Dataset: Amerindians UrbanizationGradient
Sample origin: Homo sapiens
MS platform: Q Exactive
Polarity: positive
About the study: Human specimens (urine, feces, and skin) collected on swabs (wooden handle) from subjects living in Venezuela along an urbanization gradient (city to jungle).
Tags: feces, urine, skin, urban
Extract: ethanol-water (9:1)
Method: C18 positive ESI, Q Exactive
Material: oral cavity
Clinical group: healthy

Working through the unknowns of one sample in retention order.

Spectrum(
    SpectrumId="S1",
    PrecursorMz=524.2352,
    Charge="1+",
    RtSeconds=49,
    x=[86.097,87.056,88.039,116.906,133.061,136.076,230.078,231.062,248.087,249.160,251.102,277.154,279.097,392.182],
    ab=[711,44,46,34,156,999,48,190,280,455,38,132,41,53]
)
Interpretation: Likely formula C23H33N5O9 ([M+H]+, ion C23H34N5O9+).
Possible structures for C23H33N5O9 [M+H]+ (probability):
  CCC(C)C(N)C(=O)NC(Cc1ccc(O)cc1)C(=O)NC(CC(=O)O)C(=O)NC(CC(N)=O)C(=O)O (in silico): 0.07
  CC(C)CC(N)C(=O)NC(Cc1ccc(O)cc1)C(=O)NC(CC(=O)O)C(=O)NC(CC(N)=O)C(=O)O (in silico): 0.06
  none of these: 0.87
Peaks:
  392.182: C19H26N3O6+
  277.154: C15H21N2O3+
  249.160: C14H21N2O2+
  248.087: C8H14N3O6+
  231.062: C8H11N2O6+
  230.078: C8H12N3O5+
  136.076: C8H10NO+
  133.061: C4H9N2O3+
  88.039: C3H6NO2+
  87.056: C3H7N2O+
  86.097: C5H12N+

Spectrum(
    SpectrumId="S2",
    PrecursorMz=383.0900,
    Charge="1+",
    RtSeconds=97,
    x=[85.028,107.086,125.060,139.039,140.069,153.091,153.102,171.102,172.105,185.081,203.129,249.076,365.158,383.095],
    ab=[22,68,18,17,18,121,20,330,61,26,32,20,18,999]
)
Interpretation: Small ions: 139.039 C7H7O3+, 125.060 C7H9O2+, 107.086 C8H11+, 85.028 C4H5O2+. Formula: undetermined. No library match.

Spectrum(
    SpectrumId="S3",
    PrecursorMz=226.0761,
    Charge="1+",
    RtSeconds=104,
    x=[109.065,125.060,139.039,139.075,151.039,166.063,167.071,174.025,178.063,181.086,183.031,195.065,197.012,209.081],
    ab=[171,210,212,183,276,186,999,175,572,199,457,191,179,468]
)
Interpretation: Formula: undetermined. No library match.

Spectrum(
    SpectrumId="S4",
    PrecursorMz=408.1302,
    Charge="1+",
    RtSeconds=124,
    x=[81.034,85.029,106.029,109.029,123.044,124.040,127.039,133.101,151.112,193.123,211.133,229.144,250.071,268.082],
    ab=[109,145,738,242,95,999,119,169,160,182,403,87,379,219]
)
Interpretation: Likely formula C19H21NO9 ([M+H]+, ion C19H22NO9+).
Peaks:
  268.082: C12H14NO6+
  250.071: C12H12NO5+
  193.123: C12H17O2+
  151.112: C10H15O+
  127.039: C6H7O3+
  124.040: C6H6NO2+
  123.044: C7H7O2+
  109.029: C6H5O2+
  106.029: C6H4NO+
  85.029: C4H5O2+
  81.034: C5H5O+

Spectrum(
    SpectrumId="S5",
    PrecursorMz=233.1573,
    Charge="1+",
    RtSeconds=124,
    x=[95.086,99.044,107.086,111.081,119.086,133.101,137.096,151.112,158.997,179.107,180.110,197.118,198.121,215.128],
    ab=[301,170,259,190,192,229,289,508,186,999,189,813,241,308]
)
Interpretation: Likely formula C11H18O4 ([M+NH4]+, ion C11H22NO4+). What was isolated is the M+1 isotope of that ion.

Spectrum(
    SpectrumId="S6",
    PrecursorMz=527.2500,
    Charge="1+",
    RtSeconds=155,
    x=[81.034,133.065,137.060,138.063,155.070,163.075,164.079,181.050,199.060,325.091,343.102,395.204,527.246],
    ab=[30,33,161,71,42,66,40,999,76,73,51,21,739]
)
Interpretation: Best ion formula, uncertain: C24H40NaO11+.
Peaks:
  527.246: precursor
  325.091: C13H18NaO8+
  199.060: C9H11O5+
  181.050: C9H9O4+
  163.075: C10H11O2+
  155.070: C8H11O3+
  137.060: C8H9O2+

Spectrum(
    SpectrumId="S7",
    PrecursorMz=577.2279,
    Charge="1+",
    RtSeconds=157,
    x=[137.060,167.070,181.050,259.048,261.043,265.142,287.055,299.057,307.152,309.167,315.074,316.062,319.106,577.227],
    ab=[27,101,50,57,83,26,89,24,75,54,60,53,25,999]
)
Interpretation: [M+Na]+ of C27H38O12; a weak lead is Ssioriside, COc1cc(CC(CO)C(COC2OCC(O)C(O)C2O)Cc2cc(OC)c(O)c(OC)c2)cc(OC)c1O or something close to it. Another ion of the same compound would help confirm this.
Peaks:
  577.227: precursor
  309.167: C15H26NaO5+
  307.152: C15H24NaO5+
  299.057: C16H11O6+
  287.055: C15H11O6+
  265.142: C13H22NaO4+
  181.050: C9H9O4+
  167.070: C9H11O3+
  137.060: C8H9O2+

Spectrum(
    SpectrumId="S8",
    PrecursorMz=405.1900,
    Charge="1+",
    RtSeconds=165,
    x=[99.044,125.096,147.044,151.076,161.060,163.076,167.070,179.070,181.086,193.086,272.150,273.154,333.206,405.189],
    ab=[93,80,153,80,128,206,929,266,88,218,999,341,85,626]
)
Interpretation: Best ion formula, uncertain: C22H29O7+.
Peaks:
  405.189: precursor
  333.206: C20H29O4+ (C2O3 lost)
  193.086: C11H13O3+
  181.086: C10H13O3+
  179.070: C10H11O3+
  167.070: C9H11O3+
  163.076: C10H11O2+
  161.060: C10H9O2+
  151.076: C9H11O2+
  147.044: C9H7O2+
  99.044: C5H7O2+

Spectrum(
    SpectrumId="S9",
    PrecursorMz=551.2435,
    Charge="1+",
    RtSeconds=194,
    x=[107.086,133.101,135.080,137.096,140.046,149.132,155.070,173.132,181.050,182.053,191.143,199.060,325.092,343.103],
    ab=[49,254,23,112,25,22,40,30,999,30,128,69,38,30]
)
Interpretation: Candidate ion formulas, none certain: C23H39N2O13+ (93% of fragment height). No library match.

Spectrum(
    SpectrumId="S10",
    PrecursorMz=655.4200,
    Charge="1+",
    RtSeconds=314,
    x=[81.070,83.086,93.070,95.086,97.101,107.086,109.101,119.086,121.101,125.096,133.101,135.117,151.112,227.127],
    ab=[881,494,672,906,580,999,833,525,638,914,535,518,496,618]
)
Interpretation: Best ion formula, uncertain: C39H59O8+.
Peaks:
  151.112: C10H15O+
  135.117: C10H15+
  119.086: C9H11+
  109.101: C8H13+
  107.086: C8H11+
  97.101: C7H13+
  95.086: C7H11+
  93.070: C7H9+
  83.086: C6H11+
  81.070: C6H9+

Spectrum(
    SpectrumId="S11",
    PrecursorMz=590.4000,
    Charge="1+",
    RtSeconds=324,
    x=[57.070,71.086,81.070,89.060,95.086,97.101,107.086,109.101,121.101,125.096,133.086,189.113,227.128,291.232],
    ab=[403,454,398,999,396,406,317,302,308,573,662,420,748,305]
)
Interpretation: Small ions: 109.101 C8H13+, 107.086 C8H11+, 97.101 C7H13+, 95.086 C7H11+, 89.060 C4H9O2+, 81.070 C6H9+, 71.086 C5H11+, 57.070 C4H9+. Possible markers: 89.060 (polyethylene glycol unit). Candidate ion formulas, none certain: C29H56N3O9+ (100% of fragment height). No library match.

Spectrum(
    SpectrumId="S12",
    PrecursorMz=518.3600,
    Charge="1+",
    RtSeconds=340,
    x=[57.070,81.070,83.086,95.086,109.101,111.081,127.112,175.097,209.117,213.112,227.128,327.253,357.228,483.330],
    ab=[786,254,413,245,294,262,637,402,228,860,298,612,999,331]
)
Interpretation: Best ion formula, uncertain: C27H53NO6P+. This scan alone may not settle the call.
Peaks:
  209.117: C12H17O3+
  127.112: C8H15O+
  111.081: C7H11O+
  109.101: C8H13+
  95.086: C7H11+
  83.086: C6H11+
  81.070: C6H9+
  57.070: C4H9+

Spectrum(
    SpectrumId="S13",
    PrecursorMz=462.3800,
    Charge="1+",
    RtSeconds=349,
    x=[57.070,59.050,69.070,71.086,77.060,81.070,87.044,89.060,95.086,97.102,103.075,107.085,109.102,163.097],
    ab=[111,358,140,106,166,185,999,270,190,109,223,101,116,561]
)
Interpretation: Best ion formula, uncertain: C25H52NO6+. Another ion of the same compound would help confirm this.
Peaks:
  163.097: C7H15O4+
  109.102: C8H13+
  107.085: C8H11+
  103.075: C5H11O2+
  97.102: C7H13+
  95.086: C7H11+
  87.044: C4H7O2+
  81.070: C6H9+
  77.060: C3H9O2+
  71.086: C5H11+
  69.070: C5H9+
  59.050: C3H7O+
  57.070: C4H9+

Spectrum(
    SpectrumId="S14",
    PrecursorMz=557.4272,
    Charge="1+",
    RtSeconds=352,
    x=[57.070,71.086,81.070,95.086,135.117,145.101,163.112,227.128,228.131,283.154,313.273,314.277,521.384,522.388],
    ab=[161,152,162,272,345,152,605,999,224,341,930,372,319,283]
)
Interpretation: Small ions: 163.112 C11H15O+, 145.101 C11H13+, 135.117 C10H15+, 95.086 C7H11+, 81.070 C6H9+, 71.086 C5H11+, 57.070 C4H9+. Candidate ion formulas, none certain: C29H57N4O6+ (84% of fragment height). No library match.

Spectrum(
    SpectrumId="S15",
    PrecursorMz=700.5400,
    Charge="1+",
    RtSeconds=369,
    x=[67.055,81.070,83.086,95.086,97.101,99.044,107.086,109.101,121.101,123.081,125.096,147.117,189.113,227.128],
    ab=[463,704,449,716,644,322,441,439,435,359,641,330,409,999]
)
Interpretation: Small ions: 147.117 C11H15+, 109.101 C8H13+, 107.086 C8H11+, 99.044 C5H7O2+, 97.101 C7H13+, 95.086 C7H11+, 83.086 C6H11+, 81.070 C6H9+, 67.055 C5H7+. Formula: undetermined. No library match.

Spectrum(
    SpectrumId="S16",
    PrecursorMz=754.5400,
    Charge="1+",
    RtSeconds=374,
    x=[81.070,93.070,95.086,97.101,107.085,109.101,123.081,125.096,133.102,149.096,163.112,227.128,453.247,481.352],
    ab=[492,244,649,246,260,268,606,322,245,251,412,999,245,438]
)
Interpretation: Candidate ion formulas, none certain: C42H77NO8P+ (100% of fragment height). If right, neutral C42H76NO8P, [M+H]+. Under C42H77NO8P+: assigned ions: 227.128 C12H19O4+, 163.112 C11H15O+, 149.096 C10H13O+, 109.101 C8H13+, 107.085 C8H11+, 97.101 C7H13+, 95.086 C7H11+, 93.070 C7H9+, 81.070 C6H9+. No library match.

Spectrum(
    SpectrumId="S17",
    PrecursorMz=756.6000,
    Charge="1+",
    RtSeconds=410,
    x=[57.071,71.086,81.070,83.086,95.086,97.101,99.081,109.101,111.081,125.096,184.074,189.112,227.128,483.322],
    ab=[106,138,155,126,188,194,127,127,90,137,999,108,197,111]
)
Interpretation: Small ions: 109.101 C8H13+, 99.081 C6H11O+, 97.101 C7H13+, 95.086 C7H11+, 83.086 C6H11+, 81.070 C6H9+, 71.086 C5H11+, 57.071 C4H9+. Formula: undetermined. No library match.

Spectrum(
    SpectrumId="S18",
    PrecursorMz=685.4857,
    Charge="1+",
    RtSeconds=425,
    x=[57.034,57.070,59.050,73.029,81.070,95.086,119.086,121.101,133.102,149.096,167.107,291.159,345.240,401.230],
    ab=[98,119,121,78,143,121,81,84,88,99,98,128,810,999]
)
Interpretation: Small ions: 149.096 C10H13O+, 119.086 C9H11+, 95.086 C7H11+, 81.070 C6H9+, 73.029 C3H5O2+, 59.050 C3H7O+, 57.070 C4H9+, 57.034 C3H5O+. Formula: undetermined. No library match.

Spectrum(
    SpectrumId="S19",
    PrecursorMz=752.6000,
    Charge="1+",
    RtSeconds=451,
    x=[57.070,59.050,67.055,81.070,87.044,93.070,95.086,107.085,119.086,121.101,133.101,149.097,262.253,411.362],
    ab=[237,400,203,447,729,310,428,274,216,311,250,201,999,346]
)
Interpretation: Best ion formula, uncertain: C44H82NO8+. Another ion of the same compound would help confirm this.
Peaks:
  411.362: C29H47O+
  262.253: C18H32N+
  149.097: C10H13O+
  119.086: C9H11+
  107.085: C8H11+
  95.086: C7H11+
  93.070: C7H9+
  87.044: C4H7O2+
  81.070: C6H9+
  67.055: C5H7+
  59.050: C3H7O+
  57.070: C4H9+

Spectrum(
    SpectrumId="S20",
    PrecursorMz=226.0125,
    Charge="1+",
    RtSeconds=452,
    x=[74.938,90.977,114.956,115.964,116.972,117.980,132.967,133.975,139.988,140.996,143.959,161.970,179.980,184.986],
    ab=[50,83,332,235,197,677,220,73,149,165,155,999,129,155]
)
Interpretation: Likely inorganic or metal-containing ion.

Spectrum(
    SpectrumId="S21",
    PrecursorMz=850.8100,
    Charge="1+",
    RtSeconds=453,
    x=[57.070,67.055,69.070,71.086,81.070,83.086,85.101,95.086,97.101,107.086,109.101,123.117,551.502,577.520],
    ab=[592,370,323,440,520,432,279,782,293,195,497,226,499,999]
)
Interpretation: Small ions: 123.117 C9H15+, 109.101 C8H13+, 107.086 C8H11+, 97.101 C7H13+, 95.086 C7H11+, 85.101 C6H13+, 83.086 C6H11+, 81.070 C6H9+, 71.086 C5H11+, 69.070 C5H9+, 67.055 C5H7+, 57.070 C4H9+. Formula: undetermined. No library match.

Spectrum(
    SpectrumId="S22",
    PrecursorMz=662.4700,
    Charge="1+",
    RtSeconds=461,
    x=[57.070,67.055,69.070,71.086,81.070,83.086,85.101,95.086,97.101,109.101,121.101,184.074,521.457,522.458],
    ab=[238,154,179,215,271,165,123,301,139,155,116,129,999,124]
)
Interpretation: Small ions: 109.101 C8H13+, 97.101 C7H13+, 95.086 C7H11+, 85.101 C6H13+, 83.086 C6H11+, 81.070 C6H9+, 71.086 C5H11+, 69.070 C5H9+, 67.055 C5H7+, 57.070 C4H9+. Formula: undetermined. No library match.
